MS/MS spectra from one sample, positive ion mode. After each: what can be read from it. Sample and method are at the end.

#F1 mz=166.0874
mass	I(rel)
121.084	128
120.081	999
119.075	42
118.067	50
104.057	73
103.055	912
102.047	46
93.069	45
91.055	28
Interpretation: [M+H]+ of C9H11NO2; a weak lead is Phenylalanine, NC(Cc1ccccc1)C(=O)O or something close to it. RT = 0.6 min.
Peak formulas, by exact mass: m/z 93.069 C7H9+; m/z 103.055 C8H7+; m/z 118.067 C8H8N+; m/z 120.081 C8H10N+
Chance of each structure for C9H11NO2 [M+H]+: Phenylalanine, NC(Cc1ccccc1)C(=O)O (35%); not listed (65%)

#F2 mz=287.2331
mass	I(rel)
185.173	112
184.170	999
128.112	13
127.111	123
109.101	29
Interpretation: Likely carboxymethyl-dimethyl-[3-(octanoylamino)propyl]azanium, CCCCCCCC(=O)NCCC[N+](C)(C)CC(=O)[O-] (C15H30N2O3, [M+H]+). RT = 4.1 min.
Peak formulas, by exact mass: m/z 127.111 C8H15O+ from *C(=O)CCCCCCC; m/z 184.170 C11H22NO+ from *CCCNC(=O)CCCCCCC
Chance of each structure for C15H30N2O3 [M+H]+: carboxymethyl-dimethyl-[3-(octanoylamino)propyl]azanium, CCCCCCCC(=O)NCCC[N+](C)(C)CC(=O)[O-] (82%); not listed (18%)

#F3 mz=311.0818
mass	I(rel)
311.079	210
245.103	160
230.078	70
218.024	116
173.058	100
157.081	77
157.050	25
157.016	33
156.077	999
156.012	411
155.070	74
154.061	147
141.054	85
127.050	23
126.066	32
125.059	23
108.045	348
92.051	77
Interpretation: Likely Sulfadimethoxine, COc1cc(NS(=O)(=O)c2ccc(N)cc2)nc(OC)n1 (C12H14N4O4S, [M+H]+). Likely class: Benzene and substituted derivatives. RT = 4.4 min.
Peak formulas, by exact mass: m/z 92.051 C6H6N+ from *c1ccc(N)cc1; m/z 108.045 C6H6NO+; m/z 141.054 C7H9O3+; m/z 154.061 C6H8N3O2+ from *Nc1cc(OC)nc(OC)n1; m/z 155.070 C8H11O3+; m/z 156.012 C6H6NO2S+ from *S(=O)(=O)c1ccc(N)cc1; m/z 156.077 C6H10N3O2+ from *Nc1cc(OC)nc(OC)n1; m/z 218.024 C6H8N3O4S+ from *S(=O)(=O)Nc1cc(OC)nc(OC)n1; m/z 245.103 C12H13N4O2+; m/z 311.079 C12H15N4O4S+ precursor
Chance of each structure for C12H14N4O4S [M+H]+: Sulfadimethoxine, COc1cc(NS(=O)(=O)c2ccc(N)cc2)nc(OC)n1 (79%); sulphamoprine, COc1cc(OC)nc(NS(=O)(=O)c2ccc(N)cc2)n1 (9%); Sulfadoxine, COc1ncnc(NS(=O)(=O)c2ccc(N)cc2)c1OC (5%); not listed (7%)

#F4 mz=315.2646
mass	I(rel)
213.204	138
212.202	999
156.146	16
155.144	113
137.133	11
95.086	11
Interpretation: [M+H]+ of C17H34N2O3; best candidate, uncertain: 2-[3-(decanoylamino)propyl-dimethylazaniumyl]acetate, CCCCCCCCCC(=O)NCCC[N+](C)(C)CC(=O)[O-]. RT = 5.1 min.
Peak formulas, by exact mass: m/z 155.144 C10H19O+; m/z 212.202 C13H26NO+
Chance of each structure for C17H34N2O3 [M+H]+: 2-[3-(decanoylamino)propyl-dimethylazaniumyl]acetate, CCCCCCCCCC(=O)NCCC[N+](C)(C)CC(=O)[O-] (54%); not listed (46%)

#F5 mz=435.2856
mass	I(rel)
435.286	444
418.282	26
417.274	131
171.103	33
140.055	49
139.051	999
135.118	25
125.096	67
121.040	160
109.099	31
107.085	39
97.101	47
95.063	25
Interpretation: Likely formula C24H38N2O5 ([M+H]+, ion C24H39N2O5+). RT = 6.0 min.
Peak formulas, by exact mass: m/z 97.101 C7H13+; m/z 121.040 C6H5N2O+; m/z 125.096 C8H13O+; m/z 139.051 C6H7N2O2+; m/z 417.274 C24H37N2O4+; m/z 435.286 C24H39N2O5+ precursor
Chance of each structure for C24H38N2O5 [M+H]+: O=C(O)CCCCCCCCCCCCCCCCC(=O)Nc1ncccc1C(=O)O (in silico) (11%); not listed (89%)

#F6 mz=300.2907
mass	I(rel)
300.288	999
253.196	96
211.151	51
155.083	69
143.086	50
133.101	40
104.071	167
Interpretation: Tentative composition C18H38NO2+. RT = 7.0 min

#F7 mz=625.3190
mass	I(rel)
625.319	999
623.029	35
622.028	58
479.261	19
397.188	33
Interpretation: The ion is C30H50NaO12+. This scan alone may not settle the call. RT = 7.1 min

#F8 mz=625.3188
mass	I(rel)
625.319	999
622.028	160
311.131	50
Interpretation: The ion is C30H50NaO12+. This scan alone may not settle the call. RT = 7.1 min

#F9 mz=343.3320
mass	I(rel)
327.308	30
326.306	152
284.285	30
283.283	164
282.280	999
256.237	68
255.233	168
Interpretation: Likely formula C20H42N2O2 ([M+H]+, ion C20H43N2O2+). RT = 7.1 min.
Peak formulas, by exact mass: m/z 255.233 C16H31O2+; m/z 282.280 C18H36NO+; m/z 326.306 C20H40NO2+
Chance of each structure for C20H42N2O2 [M+H]+: N-[2-(2-hydroxyethylamino)ethyl]hexadecanamide, CCCCCCCCCCCCCCCC(=O)NCCNCCO (30%); CCCCCCCCCCCCCCCC(=O)N(CCN)CCO (in silico) (9%); not listed (61%)

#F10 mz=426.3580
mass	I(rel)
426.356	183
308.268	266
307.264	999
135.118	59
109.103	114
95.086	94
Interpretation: Tentative formulas, best first: C25H48NO4+ (score 0.67, explains 86%). The first would be C25H47NO4 as [M+H]+. Under C25H48NO4+: peaks explained: 307.264 C20H35O2+, 135.118 C10H15+, 95.086 C7H11+. RT = 7.4 min

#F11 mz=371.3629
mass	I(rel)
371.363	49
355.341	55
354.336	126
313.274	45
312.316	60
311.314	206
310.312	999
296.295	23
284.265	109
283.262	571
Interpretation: Likely formula C22H46N2O2 ([M+H]+, ion C22H47N2O2+). RT = 7.8 min.
Peak formulas, by exact mass: m/z 283.262 C18H35O2+; m/z 310.312 C20H40NO+; m/z 354.336 C22H44NO2+; m/z 371.363 C22H47N2O2+ precursor
Chance of each structure for C22H46N2O2 [M+H]+: N-[2-(2-hydroxyethylamino)ethyl]octadecanamide, CCCCCCCCCCCCCCCCCC(=O)NCCNCCO (30%); N-(2-aminoethyl)-N-(2-hydroxyethyl)octadecanamide, CCCCCCCCCCCCCCCCCC(=O)N(CCN)CCO (3%); not listed (67%)

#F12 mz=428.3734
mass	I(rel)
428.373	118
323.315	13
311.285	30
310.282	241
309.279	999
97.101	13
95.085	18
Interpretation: [M]+ of C25H50NO4; a weak lead is CCCCCCCCC=CCCCCCCCC(=O)OCC[N+](C)(CCO)CCO or something close to it. RT = 7.8 min.
Peak formulas, by exact mass: m/z 309.279 C20H37O2+; m/z 428.373 C25H50NO4+ precursor
Chance of each structure for C25H50NO4 [M]+: CCCCCCCCC=CCCCCCCCC(=O)OCC[N+](C)(CCO)CCO (59%); not listed (41%)

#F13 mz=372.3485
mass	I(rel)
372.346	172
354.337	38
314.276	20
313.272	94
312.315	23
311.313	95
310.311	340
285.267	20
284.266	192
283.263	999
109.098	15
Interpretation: Likely formula C22H45NO3 ([M+H]+, ion C22H46NO3+). RT = 7.8 min.
Peak formulas, by exact mass: m/z 283.263 C18H35O2+; m/z 310.311 C20H40NO+; m/z 313.272 C19H37O3+; m/z 372.346 C22H46NO3+ precursor
Chance of each structure for C22H46NO3 [M]+: 2-hexadecanoyloxyethyl-(2-hydroxyethyl)-dimethylazanium, CCCCCCCCCCCCCCCC(=O)OCC[N+](C)(C)CCO (11%); not listed (89%)

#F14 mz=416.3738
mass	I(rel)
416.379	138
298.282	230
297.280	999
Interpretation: Tentative composition C24H50NO4+. RT = 7.9 min.
Peak formulas, by exact mass: m/z 297.280 C19H37O2+

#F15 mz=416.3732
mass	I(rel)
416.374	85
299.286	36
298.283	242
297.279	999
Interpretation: Tentative composition C24H50NO4+. RT = 8.0 min.
Peak formulas, by exact mass: m/z 297.279 C19H37O2+; m/z 416.374 C24H50NO4+ precursor
Chance of each structure for C24H50NO4 [M]+: CCCCCCCCCCCCCCCCC(=O)OCC[N+](C)(CCO)CCO (in silico) (11%); not listed (89%)

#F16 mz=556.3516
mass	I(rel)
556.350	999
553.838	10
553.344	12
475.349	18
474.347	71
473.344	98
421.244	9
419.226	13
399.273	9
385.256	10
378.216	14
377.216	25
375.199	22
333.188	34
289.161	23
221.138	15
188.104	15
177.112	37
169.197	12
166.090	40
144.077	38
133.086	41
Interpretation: Tentative formulas, best first: C29H50NO9+ (score 0.10, explains 87%). Fragments with one fitting formula: 169.197 C12H25+. RT = 8.2 min

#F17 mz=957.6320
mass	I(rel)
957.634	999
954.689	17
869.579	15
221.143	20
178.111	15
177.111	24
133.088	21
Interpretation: Tentative composition C48H93O18+. Another ion of the same compound would help confirm this. RT = 8.3 min

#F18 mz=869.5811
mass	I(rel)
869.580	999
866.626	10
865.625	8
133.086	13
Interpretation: Tentative composition C44H85O16+. Another ion of the same compound would help confirm this. RT = 8.3 min

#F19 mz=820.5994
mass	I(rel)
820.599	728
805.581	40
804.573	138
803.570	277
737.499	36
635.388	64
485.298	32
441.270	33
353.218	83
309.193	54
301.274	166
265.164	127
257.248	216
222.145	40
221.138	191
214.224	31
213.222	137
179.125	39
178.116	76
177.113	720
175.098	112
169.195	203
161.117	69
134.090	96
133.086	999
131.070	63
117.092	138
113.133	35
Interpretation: Likely formula C40H82O15 ([M+NH4]+, ion C40H86NO15+). RT = 8.3 min.
Peak formulas, by exact mass: m/z 117.092 C6H13O2+; m/z 131.070 C6H11O3+; m/z 161.117 C8H17O3+; m/z 169.195 C12H25+; m/z 175.098 C8H15O4+; m/z 213.222 C14H29O+; m/z 221.138 C10H21O5+; m/z 257.248 C16H33O2+; m/z 265.164 C12H25O6+; m/z 301.274 C18H37O3+; m/z 353.218 C16H33O8+; m/z 635.388 C28H59O15+; m/z 803.570 C40H83O15+; m/z 820.599 C40H86NO15+ precursor
Chance of each structure for C40H82O15 [M+NH4]+: CCCCCCCCCCCCOCCOCCOCCOCCOCCOCCOCCOCCOCCOCCOCCOCCOCCOCCO (43%); CCCCCCOCCOCCOCCOCCOCCOCCOCCOCCOCCOCCOCCOCCOCCOCCOCCCCCC (5%); not listed (52%)

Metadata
Study organism: Homo sapiens
Instrument: maXis
Preparation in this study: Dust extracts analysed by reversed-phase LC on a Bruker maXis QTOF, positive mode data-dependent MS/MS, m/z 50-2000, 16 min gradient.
Health: no asthma
Material: child mattress dust
Data set: Mattress Dust
